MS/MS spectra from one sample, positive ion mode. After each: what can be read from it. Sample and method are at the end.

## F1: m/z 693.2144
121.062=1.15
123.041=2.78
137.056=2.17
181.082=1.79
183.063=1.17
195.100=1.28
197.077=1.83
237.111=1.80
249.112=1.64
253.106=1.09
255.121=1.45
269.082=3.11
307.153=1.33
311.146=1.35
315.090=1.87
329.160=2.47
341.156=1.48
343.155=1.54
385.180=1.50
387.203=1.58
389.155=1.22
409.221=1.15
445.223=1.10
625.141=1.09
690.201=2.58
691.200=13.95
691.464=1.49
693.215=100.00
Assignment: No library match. Formula candidates: C31H37N2O16+ 0.10; C34H38NaO14+ 0.09. It comes off at 428 s.

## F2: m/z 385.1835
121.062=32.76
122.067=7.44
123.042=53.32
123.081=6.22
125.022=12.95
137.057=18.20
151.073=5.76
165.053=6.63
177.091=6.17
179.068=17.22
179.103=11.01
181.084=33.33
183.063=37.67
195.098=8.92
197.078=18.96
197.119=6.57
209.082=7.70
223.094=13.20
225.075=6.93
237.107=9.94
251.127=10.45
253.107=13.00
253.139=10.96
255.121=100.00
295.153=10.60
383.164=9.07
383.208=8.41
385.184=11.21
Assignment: Main product ions: 197.078 C8H14NaO4+, 181.084 C8H14NaO3+, 179.068 C8H12NaO3+, 121.062 C6H10NaO+. Best ion formula, uncertain: C17H30NaO8+. It comes off at 454 s.

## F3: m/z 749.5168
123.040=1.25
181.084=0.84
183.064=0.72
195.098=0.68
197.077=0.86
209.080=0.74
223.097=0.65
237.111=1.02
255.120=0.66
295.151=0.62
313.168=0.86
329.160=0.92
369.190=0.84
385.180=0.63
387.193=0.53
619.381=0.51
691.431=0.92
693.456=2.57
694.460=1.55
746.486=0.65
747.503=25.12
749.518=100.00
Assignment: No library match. Formula candidates: C41H74NaO10+ 0.11. Mass differences fit C4H8 to 693.456. It comes off at 457 s.

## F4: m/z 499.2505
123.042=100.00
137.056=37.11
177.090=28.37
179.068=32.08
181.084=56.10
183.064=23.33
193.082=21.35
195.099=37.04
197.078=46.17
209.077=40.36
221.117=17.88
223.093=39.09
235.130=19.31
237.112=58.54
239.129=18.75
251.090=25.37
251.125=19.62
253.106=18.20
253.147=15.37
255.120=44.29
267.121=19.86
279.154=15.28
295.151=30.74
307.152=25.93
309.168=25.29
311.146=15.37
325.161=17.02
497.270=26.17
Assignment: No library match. Formula candidates: C23H40NaO10+ 0.13. It comes off at 465 s.

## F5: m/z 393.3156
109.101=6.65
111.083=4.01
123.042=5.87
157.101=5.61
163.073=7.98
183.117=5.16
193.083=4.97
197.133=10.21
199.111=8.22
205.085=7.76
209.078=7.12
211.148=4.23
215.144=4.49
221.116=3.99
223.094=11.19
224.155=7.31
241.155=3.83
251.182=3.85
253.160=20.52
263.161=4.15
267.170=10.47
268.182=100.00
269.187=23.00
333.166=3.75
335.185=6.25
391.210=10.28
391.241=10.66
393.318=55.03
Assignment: Best ion formula, uncertain: C28H41O+. This scan alone may not settle the call. It comes off at 444 s.

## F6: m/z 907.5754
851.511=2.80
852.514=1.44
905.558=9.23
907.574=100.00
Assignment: Best ion formula, uncertain: C48H84NaO14+. This scan alone may not settle the call. It comes off at 444 s.

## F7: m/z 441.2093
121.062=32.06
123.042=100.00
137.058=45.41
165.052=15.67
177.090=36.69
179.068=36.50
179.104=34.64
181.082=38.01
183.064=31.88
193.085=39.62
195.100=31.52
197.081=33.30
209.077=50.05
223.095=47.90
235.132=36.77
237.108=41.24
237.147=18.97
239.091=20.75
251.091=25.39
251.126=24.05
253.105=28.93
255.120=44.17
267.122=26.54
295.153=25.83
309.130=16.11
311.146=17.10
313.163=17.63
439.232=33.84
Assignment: Likely formula C20H34O9 ([M+Na]+, ion C20H34NaO9+). This scan alone may not settle the call. It comes off at 463 s.

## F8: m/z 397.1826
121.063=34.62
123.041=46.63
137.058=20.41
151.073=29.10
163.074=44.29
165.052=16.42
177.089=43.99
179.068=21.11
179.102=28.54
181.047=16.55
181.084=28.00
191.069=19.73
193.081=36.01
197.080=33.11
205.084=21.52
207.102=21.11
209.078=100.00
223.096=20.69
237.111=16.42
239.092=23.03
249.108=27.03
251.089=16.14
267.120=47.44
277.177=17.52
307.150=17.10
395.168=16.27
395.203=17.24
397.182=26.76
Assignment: Best ion formula, uncertain: C18H30NaO8+. This scan alone may not settle the call. It comes off at 457 s.

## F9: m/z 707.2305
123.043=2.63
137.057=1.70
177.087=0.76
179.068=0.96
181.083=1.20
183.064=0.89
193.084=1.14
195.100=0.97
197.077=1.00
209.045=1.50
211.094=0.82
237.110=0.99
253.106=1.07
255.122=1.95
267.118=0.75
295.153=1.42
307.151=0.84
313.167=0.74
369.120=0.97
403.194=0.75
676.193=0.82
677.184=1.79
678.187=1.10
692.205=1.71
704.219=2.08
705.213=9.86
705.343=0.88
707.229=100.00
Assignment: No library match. Formula candidates: C35H40NaO14+ 0.08. It comes off at 437 s.

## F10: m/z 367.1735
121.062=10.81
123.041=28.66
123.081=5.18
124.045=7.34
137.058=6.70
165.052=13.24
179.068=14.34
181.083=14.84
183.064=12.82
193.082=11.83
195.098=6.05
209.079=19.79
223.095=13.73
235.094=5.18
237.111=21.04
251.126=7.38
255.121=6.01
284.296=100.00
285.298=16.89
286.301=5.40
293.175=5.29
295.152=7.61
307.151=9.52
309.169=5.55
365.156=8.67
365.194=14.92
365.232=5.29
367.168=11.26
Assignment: Best ion formula, uncertain: C19H27O7+. This scan alone may not settle the call. Much of the strong signal is not assigned to this ion. It comes off at 432 s.

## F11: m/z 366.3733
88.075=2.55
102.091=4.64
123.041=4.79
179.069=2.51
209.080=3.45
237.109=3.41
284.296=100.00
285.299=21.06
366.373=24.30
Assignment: [M+H]+ of C24H47NO; a weak lead is N-cyclohexyloctadecanamide, CCCCCCCCCCCCCCCCCC(=O)NC1CCCCC1 or something close to it. This scan alone may not settle the call. It comes off at 430 s.
Structure candidates for C24H47NO [M+H]+, most likely first: N-cyclohexyloctadecanamide, CCCCCCCCCCCCCCCCCC(=O)NC1CCCCC1: 0.68 | none of these: 0.32

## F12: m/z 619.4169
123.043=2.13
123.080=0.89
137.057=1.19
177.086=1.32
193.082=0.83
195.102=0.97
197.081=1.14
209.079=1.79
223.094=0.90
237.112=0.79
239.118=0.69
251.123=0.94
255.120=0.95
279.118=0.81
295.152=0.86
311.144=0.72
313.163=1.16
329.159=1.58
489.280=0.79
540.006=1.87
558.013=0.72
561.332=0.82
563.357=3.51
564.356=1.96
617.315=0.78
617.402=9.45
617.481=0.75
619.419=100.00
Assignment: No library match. Formula candidates: C31H59N2O10+ 0.09. It comes off at 430 s.

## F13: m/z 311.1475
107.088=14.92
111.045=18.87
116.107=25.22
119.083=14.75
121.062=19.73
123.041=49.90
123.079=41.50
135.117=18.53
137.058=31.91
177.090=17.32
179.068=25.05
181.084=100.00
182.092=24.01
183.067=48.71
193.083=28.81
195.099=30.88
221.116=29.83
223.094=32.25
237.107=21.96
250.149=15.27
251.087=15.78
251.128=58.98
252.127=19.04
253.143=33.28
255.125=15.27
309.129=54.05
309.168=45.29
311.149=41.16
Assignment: Likely formula C14H24O6 ([M+Na]+, ion C14H24NaO6+). This scan alone may not settle the call. It comes off at 415 s.

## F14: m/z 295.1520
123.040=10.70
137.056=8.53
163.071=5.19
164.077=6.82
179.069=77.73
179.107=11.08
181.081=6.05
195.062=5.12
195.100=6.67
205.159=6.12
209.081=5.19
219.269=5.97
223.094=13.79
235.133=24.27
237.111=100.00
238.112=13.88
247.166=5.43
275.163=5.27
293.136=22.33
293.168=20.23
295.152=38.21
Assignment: Best ion formula, uncertain: C14H24NaO5+. It comes off at 472 s.

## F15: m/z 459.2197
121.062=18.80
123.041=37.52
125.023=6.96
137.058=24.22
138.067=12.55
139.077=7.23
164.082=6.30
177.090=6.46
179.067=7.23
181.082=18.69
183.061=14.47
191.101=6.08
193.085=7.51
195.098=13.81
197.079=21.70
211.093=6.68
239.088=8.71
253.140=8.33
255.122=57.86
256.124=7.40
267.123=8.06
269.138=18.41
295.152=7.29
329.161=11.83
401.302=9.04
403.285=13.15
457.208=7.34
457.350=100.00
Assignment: Reads as magnesium adduct ion (MgC16H38N3O8Cl+). It comes off at 475 s.

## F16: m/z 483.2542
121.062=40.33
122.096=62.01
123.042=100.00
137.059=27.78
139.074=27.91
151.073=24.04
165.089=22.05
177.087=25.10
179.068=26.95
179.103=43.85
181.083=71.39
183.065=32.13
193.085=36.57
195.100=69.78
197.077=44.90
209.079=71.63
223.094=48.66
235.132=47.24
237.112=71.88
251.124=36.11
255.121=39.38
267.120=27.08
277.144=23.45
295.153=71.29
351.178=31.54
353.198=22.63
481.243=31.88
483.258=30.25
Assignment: Best ion formula, uncertain: C23H40NaO9+. This scan alone may not settle the call. It comes off at 475 s.

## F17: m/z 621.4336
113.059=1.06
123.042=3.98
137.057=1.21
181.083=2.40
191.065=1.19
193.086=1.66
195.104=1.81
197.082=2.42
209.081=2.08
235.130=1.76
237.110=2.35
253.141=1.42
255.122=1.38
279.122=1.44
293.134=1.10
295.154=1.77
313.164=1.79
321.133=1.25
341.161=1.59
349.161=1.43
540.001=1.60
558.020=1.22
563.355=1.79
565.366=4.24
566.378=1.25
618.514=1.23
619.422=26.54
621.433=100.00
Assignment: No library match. Formula candidates: C34H62NaO8+ 0.25. Mass differences fit C4H8 to 565.366. It comes off at 435 s.

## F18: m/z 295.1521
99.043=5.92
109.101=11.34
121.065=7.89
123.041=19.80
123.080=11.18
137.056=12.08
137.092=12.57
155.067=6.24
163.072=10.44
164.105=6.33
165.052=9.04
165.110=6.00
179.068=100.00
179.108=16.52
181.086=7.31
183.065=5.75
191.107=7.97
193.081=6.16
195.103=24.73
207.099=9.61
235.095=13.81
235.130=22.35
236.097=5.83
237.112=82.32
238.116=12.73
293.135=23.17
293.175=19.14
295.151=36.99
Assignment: Fragment formulas: 235.130 C12H20NaO3+, 235.095 C11H16NaO4+, 195.103 C11H15O3+, 179.068 C8H12NaO3+. Best ion formula, uncertain: C14H24NaO5+. It comes off at 436 s.
Structure candidates for C14H24O5 [M+Na]+, most likely first: 1,2-bis[(4S)-2,2-dimethyl-1,3-dioxolan-4-yl]but-3-en-2-ol, C=CC(O)(CC1COC(C)(C)O1)C1COC(C)(C)O1: 0.16 | none of these: 0.84

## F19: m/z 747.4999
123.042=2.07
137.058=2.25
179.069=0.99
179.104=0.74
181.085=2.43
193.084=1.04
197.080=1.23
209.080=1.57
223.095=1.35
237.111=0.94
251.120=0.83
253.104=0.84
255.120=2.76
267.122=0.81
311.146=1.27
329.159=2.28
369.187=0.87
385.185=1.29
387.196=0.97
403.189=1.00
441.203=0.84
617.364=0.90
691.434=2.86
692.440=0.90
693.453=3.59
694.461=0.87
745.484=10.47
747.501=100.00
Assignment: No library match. Formula candidates: C41H72NaO10+ 0.13. Mass differences fit C4H8 to 691.434. It comes off at 455 s.

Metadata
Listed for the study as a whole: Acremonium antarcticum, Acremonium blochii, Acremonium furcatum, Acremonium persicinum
Mass spectrometer: impact HD
Preparation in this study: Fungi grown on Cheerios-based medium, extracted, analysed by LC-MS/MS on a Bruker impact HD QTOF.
Method: LC-MS/MS, Bruker impact HD
Medium: Cheerios-based medium
Title: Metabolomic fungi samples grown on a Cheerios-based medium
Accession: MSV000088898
